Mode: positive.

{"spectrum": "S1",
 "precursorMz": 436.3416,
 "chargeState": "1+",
 "ions": [[97.0651, 6.2, "C6H9O+"], [98.9840, 20.3], [100.1121, 38.4], [105.9129, 4.0], [149.0232, 100.0, "C8H5O3+"], [167.0335, 9.9, "C8H7O4+"], [219.8895, 4.4], [251.0436, 4.2], [296.9590, 4.7], [298.8065, 3.9]]}
Interpretation: Tentative composition C26H46NO4+. This ion alone may not settle the call. tR 31.0 min.

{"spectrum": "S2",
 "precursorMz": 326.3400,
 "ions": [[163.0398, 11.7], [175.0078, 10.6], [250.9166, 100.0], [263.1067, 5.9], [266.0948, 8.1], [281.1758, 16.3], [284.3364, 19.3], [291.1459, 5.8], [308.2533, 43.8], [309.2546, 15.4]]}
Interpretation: Tentative composition C21H44NO+. A better scan would help confirm this. Much of the strong signal is not assigned to this ion. tR 31.1 min.

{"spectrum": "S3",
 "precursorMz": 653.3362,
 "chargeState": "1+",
 "ions": [[117.0100, 50.7], [189.0310, 19.4, "C7H10O4P+"], [245.0934, 45.4, "C11H18O4P+"], [323.1766, 23.3, "C18H28O3P+"], [353.1874, 64.4, "C19H30O4P+"], [383.1979, 32.9, "C20H32O5P+"], [391.1067, 60.6, "C16H25O7P2+"], [417.1587, 22.6, "C19H31O6P2+"], [447.1691, 100.0, "C20H33O7P2+"], [653.3358, 50.0, "C34H55O8P2+ (precursor)"]]}
Interpretation: Tentative composition C34H55O8P2+. tR 31.3 min.

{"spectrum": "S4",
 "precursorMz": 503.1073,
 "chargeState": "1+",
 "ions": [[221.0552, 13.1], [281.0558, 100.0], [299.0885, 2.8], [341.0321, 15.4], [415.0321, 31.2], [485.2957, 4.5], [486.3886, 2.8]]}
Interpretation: Reads as siloxane background ion. A better scan would help confirm this. tR 31.4 min.

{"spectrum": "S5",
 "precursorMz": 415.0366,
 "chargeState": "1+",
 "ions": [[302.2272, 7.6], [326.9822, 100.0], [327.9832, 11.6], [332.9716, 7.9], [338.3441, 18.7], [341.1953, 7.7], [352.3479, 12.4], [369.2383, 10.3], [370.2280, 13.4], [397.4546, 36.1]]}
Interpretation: Reads as inorganic or metal-containing ion. A better scan would help confirm this. tR 31.4 min.

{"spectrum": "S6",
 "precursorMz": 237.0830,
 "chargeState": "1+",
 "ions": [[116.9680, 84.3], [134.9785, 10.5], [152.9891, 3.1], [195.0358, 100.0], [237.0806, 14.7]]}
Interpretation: Likely calcium adduct ion: CaC8H21O3S+. tR 31.6 min.

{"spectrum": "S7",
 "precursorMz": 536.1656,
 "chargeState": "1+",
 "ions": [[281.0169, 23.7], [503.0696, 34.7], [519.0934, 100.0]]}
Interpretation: Reads as siloxane background ion. A better scan would help confirm this. tR 31.7 min.

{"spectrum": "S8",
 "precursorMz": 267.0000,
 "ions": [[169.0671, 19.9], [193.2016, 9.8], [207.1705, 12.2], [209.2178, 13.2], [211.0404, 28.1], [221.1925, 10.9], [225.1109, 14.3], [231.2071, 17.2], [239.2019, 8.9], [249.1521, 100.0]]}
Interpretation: Reads as inorganic or metal-containing ion. A better scan would help confirm this. tR 32.2 min.

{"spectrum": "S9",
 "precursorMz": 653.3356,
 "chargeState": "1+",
 "ions": [[117.0100, 49.0], [241.0621, 18.8, "C11H14O4P+"], [245.0935, 42.6, "C11H18O4P+"], [323.1769, 23.2, "C18H28O3P+"], [353.1874, 63.2, "C19H30O4P+"], [383.1981, 35.7, "C20H32O5P+"], [391.1068, 57.2, "C16H25O7P2+"], [417.1587, 22.8, "C19H31O6P2+"], [447.1692, 100.0, "C20H33O7P2+"], [653.3358, 46.3, "C34H55O8P2+ (precursor)"]]}
Interpretation: Tentative composition C34H55O8P2+. tR 32.7 min.

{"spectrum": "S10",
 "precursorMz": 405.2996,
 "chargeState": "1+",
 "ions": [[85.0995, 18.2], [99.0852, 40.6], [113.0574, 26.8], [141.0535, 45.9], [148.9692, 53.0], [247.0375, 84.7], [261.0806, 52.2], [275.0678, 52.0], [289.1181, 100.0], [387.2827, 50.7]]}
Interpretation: Tentative composition C25H41O4+. A better scan would help confirm this. Much of the strong signal is not assigned to this ion. tR 32.9 min.

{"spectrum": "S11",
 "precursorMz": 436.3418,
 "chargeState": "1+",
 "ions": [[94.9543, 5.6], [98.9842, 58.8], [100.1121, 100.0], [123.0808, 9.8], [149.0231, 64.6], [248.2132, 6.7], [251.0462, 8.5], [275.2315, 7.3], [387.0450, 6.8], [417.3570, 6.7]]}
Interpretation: Fragments with one fitting formula: 123.0808 C8H11O+, 100.1121 C6H14N+. tR 33.1 min.

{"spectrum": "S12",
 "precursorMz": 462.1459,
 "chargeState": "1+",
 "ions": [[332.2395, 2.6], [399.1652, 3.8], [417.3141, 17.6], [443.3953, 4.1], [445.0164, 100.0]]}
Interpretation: Reads as siloxane background ion. A better scan would help confirm this. tR 33.4 min.

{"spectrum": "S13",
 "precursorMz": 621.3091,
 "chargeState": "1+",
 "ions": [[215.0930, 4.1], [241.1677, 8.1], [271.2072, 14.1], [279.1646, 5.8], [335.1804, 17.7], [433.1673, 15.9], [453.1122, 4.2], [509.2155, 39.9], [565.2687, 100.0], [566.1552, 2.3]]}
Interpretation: Composition C33H51O7P2+; not identified further. A better scan would help confirm this. Much of the strong signal is not assigned to this ion. tR 33.4 min.

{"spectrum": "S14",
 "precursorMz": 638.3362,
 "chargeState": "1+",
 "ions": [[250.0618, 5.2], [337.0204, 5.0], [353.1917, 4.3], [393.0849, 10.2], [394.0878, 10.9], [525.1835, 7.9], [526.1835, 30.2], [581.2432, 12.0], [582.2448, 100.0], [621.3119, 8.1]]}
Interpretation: Composition C33H54NO7P2+; not identified further. This ion alone may not settle the call. Much of the strong signal is not assigned to this ion. tR 33.4 min.

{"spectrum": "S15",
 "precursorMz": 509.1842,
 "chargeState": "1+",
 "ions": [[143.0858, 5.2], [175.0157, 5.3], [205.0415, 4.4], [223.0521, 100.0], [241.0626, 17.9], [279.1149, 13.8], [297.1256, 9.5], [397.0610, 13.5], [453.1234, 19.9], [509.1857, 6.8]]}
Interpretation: Reads as metal adduct ion. tR 33.6 min.

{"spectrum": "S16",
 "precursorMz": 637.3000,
 "ions": [[147.1169, 3.8], [239.0468, 3.7], [337.0234, 18.7, "C11H15O8P2+"], [393.0865, 30.9, "C15H23O8P2+"], [449.1485, 3.4], [469.1175, 10.1, "C21H27O8P2+"], [525.1796, 56.7, "C25H35O8P2+"], [581.2424, 100.0, "C29H43O8P2+"], [637.3049, 25.8, "C33H51O8P2+ (precursor)"]]}
Interpretation: Tentative composition C33H51O8P2+. tR 33.9 min.
Possible structures for C33H50O8P2 [M+H]+ (probability): CC(C)(C)c1ccc(OP2(=O)OCC3(CO2)COP(=O)(Oc2ccc(C(C)(C)C)cc2C(C)(C)C)OC3)c(C(C)(C)C)c1: 0.32 | not listed: 0.68

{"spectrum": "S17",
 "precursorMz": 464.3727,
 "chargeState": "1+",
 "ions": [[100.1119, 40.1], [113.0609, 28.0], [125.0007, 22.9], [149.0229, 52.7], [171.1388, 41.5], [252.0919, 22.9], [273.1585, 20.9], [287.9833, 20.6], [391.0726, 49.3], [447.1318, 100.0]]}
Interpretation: Composition C28H50NO4+; not identified further. A better scan would help confirm this. tR 34.2 min.

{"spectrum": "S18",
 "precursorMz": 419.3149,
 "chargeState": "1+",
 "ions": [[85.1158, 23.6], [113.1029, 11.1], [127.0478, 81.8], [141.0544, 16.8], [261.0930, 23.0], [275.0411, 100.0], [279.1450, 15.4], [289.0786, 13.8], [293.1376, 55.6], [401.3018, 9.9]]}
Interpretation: Tentative composition C26H43O4+. Much of the strong signal is not assigned to this ion. tR 34.2 min.

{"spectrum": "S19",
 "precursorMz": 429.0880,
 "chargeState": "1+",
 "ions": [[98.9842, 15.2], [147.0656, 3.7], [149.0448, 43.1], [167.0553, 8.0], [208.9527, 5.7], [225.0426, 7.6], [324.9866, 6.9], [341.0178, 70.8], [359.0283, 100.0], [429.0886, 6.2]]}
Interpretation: Reads as siloxane background ion. tR 34.8 min.

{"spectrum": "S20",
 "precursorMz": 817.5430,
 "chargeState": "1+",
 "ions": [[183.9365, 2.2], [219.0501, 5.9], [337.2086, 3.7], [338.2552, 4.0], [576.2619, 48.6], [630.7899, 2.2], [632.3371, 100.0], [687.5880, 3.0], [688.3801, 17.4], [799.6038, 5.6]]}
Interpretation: Tentative composition C48H73N4O7+. This ion alone may not settle the call. tR 34.8 min.

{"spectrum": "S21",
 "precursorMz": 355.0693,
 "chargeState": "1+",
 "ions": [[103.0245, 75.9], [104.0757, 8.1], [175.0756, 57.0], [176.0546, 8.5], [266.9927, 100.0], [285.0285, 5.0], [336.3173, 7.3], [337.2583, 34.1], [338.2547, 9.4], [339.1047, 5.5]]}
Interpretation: Reads as siloxane background ion. A better scan would help confirm this. tR 34.9 min.

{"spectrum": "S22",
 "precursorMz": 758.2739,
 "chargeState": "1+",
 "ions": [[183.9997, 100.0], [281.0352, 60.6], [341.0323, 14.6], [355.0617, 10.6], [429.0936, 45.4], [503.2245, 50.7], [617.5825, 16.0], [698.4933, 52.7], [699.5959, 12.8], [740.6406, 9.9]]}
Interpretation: Reads as siloxane background ion. A better scan would help confirm this. tR 34.9 min.

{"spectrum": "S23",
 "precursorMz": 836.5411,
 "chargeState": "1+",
 "ions": [[91.0542, 13.7, "C7H7+"], [95.0856, 20.2, "C7H11+"], [120.9661, 14.3], [131.0853, 13.7, "C10H11+"], [184.0730, 27.3, "C5H15NO4P+"], [207.9977, 68.0], [341.3046, 21.8, "C21H41O3+"], [651.5326, 100.0], [748.4919, 21.1, "C42H71NO8P+"], [749.4977, 14.0]]}
Interpretation: Tentatively the lipid PS 40:6 (C46H78NO10P, [M+H]+). tR 34.9 min.

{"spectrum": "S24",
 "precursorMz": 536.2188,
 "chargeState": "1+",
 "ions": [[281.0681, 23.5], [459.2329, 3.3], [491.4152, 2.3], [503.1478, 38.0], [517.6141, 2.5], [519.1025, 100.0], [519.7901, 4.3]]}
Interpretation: Reads as siloxane background ion. A better scan would help confirm this. tR 35.0 min.

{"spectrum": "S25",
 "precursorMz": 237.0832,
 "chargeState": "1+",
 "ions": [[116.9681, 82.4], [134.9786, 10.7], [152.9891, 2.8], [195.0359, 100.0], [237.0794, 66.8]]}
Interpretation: Likely calcium adduct ion: CaC8H21O3S+. tR 35.1 min.

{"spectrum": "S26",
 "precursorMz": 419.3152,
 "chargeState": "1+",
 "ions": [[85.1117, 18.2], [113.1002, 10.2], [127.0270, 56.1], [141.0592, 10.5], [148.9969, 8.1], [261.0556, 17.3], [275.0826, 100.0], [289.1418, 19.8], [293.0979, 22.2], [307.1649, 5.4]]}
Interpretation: Tentative composition C26H43O4+. A better scan would help confirm this. Much of the strong signal is not assigned to this ion. tR 35.3 min.

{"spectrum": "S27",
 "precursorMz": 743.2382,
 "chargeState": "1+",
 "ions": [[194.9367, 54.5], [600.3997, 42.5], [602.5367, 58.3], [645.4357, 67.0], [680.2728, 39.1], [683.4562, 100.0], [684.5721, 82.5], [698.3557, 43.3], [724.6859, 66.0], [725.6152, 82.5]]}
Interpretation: Tentative composition C33H43O19+. Much of the strong signal is not assigned to this ion. tR 35.7 min.

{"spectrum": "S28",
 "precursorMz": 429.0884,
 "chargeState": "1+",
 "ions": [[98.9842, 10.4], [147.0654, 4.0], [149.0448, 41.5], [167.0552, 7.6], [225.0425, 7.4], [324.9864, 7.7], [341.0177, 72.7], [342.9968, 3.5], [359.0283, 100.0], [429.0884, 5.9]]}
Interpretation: Reads as siloxane background ion. tR 35.8 min.

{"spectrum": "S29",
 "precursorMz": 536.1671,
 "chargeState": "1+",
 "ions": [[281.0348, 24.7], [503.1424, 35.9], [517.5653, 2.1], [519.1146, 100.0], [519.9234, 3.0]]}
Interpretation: Reads as siloxane background ion. A better scan would help confirm this. tR 36.0 min.

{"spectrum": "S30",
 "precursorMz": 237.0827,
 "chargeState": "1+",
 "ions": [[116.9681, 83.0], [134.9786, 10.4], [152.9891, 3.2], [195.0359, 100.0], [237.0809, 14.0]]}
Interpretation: Likely calcium adduct ion: CaC8H21O3S+. tR 36.2 min.

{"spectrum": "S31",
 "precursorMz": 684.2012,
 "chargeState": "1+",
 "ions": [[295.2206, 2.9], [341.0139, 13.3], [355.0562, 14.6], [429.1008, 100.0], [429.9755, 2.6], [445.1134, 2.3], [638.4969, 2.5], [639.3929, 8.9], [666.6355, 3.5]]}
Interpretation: Reads as siloxane background ion. A better scan would help confirm this. tR 36.4 min.

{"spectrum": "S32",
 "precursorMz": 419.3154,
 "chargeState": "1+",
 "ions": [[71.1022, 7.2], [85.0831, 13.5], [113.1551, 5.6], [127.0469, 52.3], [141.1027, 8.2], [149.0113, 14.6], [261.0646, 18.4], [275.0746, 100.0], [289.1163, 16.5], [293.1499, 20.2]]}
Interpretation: Tentative composition C26H43O4+. A better scan would help confirm this. Much of the strong signal is not assigned to this ion. tR 36.4 min.

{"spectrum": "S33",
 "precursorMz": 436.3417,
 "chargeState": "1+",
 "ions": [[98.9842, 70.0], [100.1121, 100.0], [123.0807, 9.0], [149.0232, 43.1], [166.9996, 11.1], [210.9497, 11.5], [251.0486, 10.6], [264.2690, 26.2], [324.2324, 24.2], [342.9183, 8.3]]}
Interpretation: Fragments with one fitting formula: 123.0807 C8H11O+, 100.1121 C6H14N+. tR 36.5 min.

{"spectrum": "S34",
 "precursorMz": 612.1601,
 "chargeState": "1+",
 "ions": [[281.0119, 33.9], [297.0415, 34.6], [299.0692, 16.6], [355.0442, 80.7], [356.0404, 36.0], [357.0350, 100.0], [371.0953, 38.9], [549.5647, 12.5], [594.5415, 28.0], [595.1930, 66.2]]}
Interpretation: Reads as siloxane background ion. A better scan would help confirm this. tR 36.7 min.

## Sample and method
Sample origin: Mus musculus
Acquired on: LTQ Orbitrap Velos
Sample: treatment: mock infection (PBS); material: lung; time: 1 days; method: lipidomics LC-MS/MS positive mode, LTQ Orbitrap Velos
Dataset: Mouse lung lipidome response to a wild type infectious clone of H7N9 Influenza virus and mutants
